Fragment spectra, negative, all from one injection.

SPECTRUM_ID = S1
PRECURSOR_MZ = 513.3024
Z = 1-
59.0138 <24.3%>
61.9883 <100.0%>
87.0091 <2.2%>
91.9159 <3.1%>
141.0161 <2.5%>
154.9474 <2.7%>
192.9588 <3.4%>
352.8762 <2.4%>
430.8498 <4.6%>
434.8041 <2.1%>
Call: Fragments with one fitting formula: 59.0138 C2H3O2-. Formula candidates: C22H45N2O11- (60% of fragment height). Eluted at 9.3 min. Energy setting: 30.

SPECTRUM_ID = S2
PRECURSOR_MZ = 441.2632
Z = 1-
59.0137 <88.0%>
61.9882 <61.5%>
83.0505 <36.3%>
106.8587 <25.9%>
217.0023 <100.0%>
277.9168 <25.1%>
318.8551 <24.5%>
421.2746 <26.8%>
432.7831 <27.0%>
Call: Fragments with one fitting formula: 83.0505 C5H7O-, 59.0137 C2H3O2-. Eluted at 9.3 min. Energy setting: 30.

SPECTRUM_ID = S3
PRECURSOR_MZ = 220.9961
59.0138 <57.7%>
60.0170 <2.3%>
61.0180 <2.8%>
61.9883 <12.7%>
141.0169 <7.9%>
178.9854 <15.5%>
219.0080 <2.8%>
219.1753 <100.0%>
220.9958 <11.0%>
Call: Mass differences fit C2H2O to 178.9854. Fragments with one fitting formula: 59.0138 C2H3O2-. Eluted at 9.3 min. Energy setting: 30.

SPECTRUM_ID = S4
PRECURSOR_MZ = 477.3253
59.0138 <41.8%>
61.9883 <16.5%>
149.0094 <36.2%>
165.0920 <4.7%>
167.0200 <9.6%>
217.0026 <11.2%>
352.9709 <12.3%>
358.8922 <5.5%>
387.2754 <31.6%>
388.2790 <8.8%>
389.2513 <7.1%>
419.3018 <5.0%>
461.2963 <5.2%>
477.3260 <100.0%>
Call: Fragments with one fitting formula: 59.0138 C2H3O2-. Formula candidates: C25H49O6S- (41% of fragment height). Eluted at 9.4 min. Energy setting: 30.

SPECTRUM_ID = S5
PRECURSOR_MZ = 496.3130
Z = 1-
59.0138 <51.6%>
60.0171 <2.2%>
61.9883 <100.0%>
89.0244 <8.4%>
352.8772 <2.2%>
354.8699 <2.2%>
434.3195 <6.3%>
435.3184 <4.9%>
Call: Formula candidates: C23H46NO10- (59% of fragment height). If C23H46NO10-: assigned ions: 89.0244 C3H5O3-, 59.0138 C2H3O2-. Eluted at 9.4 min. Energy setting: 30.

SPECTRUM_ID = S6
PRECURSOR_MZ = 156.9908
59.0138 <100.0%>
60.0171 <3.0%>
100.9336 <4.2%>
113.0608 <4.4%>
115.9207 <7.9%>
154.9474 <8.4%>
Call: Mass differences fit H3PO4 to 59.0138. Fragments with one fitting formula: 59.0138 C2H3O2-. The spectrum may be mixed. Eluted at 9.4 min. Energy setting: 30.

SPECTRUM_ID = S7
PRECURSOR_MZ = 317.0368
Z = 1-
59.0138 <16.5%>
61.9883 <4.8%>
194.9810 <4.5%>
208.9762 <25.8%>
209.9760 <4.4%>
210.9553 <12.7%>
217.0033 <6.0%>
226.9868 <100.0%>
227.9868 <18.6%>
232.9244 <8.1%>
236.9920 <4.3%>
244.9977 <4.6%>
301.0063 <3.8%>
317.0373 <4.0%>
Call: Likely inorganic or metal-containing ion. Eluted at 9.4 min. Energy setting: 30.

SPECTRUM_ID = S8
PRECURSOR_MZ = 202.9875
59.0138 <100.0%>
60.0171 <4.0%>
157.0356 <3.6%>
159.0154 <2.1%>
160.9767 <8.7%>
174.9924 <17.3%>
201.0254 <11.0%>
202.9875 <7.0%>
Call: Mass differences fit CO to 174.9924. Fragments with one fitting formula: 59.0138 C2H3O2-. Formula candidates: C3H9O6P2- (28% of fragment height). Eluted at 9.4 min. Energy setting: 30.

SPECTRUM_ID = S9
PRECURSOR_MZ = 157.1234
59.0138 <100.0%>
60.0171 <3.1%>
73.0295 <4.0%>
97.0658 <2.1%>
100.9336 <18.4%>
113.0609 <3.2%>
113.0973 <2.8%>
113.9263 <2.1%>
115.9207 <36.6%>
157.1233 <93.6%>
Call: Likely formula C9H18O2 ([M-H]-, ion C9H17O2-). Eluted at 9.4 min. Energy setting: 30.
Peak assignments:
  59.0138 = C2H3O2- (C7H14 lost)
  73.0295 = C3H5O2- (C6H12 lost)
  157.1233 = C9H17O2- (precursor)

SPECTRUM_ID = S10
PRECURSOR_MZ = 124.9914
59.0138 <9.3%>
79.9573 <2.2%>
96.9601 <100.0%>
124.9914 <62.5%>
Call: [M-H]- of C2H6O4S, probably Ethyl sulfate, CCOS(=O)(=O)O. Eluted at 9.4 min. Energy setting: 30.
Possible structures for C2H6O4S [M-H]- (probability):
  Ethyl sulfate, CCOS(=O)(=O)O (0.88)
  something else (0.12)
Peak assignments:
  59.0138 = C2H3O2- (H2O2S lost)
  96.9601 = HO4S- hydrogen sulfate
  124.9914 = C2H5O4S- (precursor)

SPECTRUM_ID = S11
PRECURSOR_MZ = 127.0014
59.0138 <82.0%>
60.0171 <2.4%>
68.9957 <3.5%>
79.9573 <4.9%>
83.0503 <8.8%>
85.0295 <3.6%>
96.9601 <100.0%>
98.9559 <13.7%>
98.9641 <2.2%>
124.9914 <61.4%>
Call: Fragments with one fitting formula: 59.0138 C2H3O2-. Eluted at 9.4 min. Energy setting: 30.

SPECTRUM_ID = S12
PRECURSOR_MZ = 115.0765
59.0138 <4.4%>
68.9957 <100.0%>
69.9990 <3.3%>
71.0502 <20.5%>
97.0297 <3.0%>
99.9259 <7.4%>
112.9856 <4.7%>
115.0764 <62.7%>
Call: Likely formula C6H12O2 ([M-H]-, ion C6H11O2-). Some main peaks are unassigned, so the spectrum may be mixed. Eluted at 9.5 min. Energy setting: 30.

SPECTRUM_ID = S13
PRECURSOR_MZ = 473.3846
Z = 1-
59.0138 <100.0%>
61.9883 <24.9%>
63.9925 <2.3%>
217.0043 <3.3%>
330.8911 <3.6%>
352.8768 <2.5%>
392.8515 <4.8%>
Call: Fragments with one fitting formula: 59.0138 C2H3O2-. Formula candidates: C27H53O6- (45% of fragment height). Eluted at 9.5 min. Energy setting: 30.

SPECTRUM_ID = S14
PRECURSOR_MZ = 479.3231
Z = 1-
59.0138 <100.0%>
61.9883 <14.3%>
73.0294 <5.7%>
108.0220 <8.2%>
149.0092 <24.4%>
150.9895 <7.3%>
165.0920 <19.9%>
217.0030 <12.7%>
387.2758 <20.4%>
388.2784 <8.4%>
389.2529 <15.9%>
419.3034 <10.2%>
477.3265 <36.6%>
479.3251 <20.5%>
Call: Fragments with one fitting formula: 73.0294 C3H5O2-, 59.0138 C2H3O2-. Eluted at 9.5 min. Energy setting: 30.

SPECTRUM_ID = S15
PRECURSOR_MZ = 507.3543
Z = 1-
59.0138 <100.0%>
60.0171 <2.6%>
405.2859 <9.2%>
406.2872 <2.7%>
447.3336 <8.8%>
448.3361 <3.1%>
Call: Formula candidates: C26H51O9- (69% of fragment height); C27H47N4O5- (85% of fragment height). If C26H51O9-: peaks explained: 447.3336 C24H47O7-, 405.2859 C21H41O7-, 59.0138 C2H3O2-. Eluted at 9.5 min. Energy setting: 30.

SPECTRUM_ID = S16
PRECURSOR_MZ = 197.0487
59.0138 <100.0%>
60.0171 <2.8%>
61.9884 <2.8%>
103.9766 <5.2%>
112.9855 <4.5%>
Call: Fragments with one fitting formula: 59.0138 C2H3O2-. Formula candidates: C6H13O5S- (54% of fragment height). Top candidate: [M-H]- of C6H14O5S. Eluted at 9.5 min. Energy setting: 30.

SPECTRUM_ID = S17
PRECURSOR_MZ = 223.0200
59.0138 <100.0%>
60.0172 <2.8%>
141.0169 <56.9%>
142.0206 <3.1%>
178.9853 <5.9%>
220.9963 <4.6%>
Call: Likely salt cluster ion: C6H9O6Na2-. Eluted at 9.5 min. Energy setting: 30.

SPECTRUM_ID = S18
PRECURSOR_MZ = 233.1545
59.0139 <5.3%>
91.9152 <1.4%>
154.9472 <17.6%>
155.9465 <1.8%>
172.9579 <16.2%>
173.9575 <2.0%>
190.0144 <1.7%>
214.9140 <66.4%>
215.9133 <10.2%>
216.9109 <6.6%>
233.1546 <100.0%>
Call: Likely inorganic or metal-containing ion. The spectrum may be mixed. Eluted at 9.5 min. Energy setting: 30.

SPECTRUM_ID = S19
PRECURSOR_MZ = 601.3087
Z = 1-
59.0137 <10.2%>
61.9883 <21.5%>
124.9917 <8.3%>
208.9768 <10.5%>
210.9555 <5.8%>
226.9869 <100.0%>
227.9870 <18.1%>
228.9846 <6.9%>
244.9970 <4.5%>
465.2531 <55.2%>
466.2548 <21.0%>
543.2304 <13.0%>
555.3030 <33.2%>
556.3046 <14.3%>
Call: Mass differences fit CH2O2 to 555.3030. Fragments with one fitting formula: 59.0137 C2H3O2-. Eluted at 9.5 min. Energy setting: 30.

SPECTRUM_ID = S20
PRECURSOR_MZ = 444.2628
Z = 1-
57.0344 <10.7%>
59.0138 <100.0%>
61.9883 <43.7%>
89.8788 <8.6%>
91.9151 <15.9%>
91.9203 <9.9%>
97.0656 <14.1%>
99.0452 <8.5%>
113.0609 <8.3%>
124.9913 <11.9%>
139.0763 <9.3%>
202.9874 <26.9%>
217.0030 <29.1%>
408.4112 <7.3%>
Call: Fragments with one fitting formula: 113.0609 C6H9O2-, 99.0452 C5H7O2-, 97.0656 C6H9O-, 59.0138 C2H3O2-, 57.0344 C3H5O-. Eluted at 9.5 min. Energy setting: 30.

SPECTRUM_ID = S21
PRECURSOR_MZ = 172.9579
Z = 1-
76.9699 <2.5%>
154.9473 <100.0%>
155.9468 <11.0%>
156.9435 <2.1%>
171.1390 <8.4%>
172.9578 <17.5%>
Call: Mass differences fit H2O to 154.9473. Formula candidates: C5H2ClN2OS- (48% of fragment height). Eluted at 9.6 min. Energy setting: 30.

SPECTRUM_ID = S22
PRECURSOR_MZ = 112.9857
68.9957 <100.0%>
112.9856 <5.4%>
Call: [M-H]- of C2HF3O2, probably Trifluoroacetic acid, O=C(O)C(F)(F)F. A better scan would help confirm this. Eluted at 9.6 min. Energy setting: 30.
Possible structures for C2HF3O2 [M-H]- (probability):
  Trifluoroacetic acid, O=C(O)C(F)(F)F (0.77)
  something else (0.23)
Peak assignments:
  68.9957 = CF3- (CO2 lost)
  112.9856 = C2F3O2- (precursor)

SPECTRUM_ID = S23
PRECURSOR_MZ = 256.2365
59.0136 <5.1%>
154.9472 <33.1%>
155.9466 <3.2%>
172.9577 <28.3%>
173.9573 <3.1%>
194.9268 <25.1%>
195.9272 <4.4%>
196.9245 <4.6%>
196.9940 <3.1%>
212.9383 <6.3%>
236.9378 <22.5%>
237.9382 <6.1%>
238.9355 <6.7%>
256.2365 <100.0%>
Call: Ion formula C16H31O2-; adduct and structure open. What was isolated is the M+1 isotope of that ion. Eluted at 9.6 min. Energy setting: 30.

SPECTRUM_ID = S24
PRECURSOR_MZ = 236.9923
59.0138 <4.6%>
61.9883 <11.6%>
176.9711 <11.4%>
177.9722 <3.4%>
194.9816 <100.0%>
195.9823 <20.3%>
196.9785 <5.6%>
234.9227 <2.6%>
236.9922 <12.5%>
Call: Likely inorganic or metal-containing ion. Eluted at 9.6 min. Energy setting: 30.

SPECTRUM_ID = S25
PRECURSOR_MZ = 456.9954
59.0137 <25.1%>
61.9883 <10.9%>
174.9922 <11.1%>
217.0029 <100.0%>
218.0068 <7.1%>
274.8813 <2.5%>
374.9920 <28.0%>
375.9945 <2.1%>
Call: Likely metal adduct ion. Eluted at 9.6 min. Energy setting: 30.

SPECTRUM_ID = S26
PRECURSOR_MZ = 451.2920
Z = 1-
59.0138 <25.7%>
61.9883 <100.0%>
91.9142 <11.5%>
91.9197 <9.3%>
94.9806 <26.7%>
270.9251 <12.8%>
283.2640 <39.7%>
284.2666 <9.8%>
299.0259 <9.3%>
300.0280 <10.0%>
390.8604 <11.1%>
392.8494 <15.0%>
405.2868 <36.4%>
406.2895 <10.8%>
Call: Mass differences fit CH2O2 to 405.2868. Fragments with one fitting formula: 59.0138 C2H3O2-. Formula candidates: C23H39N4O5- (38% of fragment height). Eluted at 9.6 min. Energy setting: 30.

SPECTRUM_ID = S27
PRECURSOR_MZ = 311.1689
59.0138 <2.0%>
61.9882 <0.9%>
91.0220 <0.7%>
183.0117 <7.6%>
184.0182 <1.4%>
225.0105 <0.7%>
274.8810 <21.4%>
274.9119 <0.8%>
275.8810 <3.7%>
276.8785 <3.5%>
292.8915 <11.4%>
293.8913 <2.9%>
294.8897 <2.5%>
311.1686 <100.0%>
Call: Likely formula C17H28O3S ([M-H]-, ion C17H27O3S-). Eluted at 9.7 min. Energy setting: 30.

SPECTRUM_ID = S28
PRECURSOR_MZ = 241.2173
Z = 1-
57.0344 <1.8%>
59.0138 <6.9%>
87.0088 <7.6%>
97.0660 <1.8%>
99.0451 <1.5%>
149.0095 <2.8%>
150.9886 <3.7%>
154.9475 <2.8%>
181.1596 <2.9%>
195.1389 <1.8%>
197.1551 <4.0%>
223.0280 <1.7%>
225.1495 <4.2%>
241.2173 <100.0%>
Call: Ion formula probably C15H29O2-. Eluted at 9.7 min. Energy setting: 30.

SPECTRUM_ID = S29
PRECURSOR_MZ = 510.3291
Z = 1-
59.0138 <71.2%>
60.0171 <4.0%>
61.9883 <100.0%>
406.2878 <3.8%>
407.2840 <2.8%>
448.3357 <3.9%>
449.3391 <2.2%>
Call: Fragments with one fitting formula: 59.0138 C2H3O2-. Formula candidates: C25H52NO5S2- (67% of fragment height). Eluted at 9.7 min. Energy setting: 30.

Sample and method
Source: Homo sapiens
Instrument: Thermo Q Exactive Orbitrap
Study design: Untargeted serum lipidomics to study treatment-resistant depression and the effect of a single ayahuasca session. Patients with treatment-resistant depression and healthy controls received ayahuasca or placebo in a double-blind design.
Material: blood serum
Treatment: ayahuasca
Clinical group: healthy control
Sample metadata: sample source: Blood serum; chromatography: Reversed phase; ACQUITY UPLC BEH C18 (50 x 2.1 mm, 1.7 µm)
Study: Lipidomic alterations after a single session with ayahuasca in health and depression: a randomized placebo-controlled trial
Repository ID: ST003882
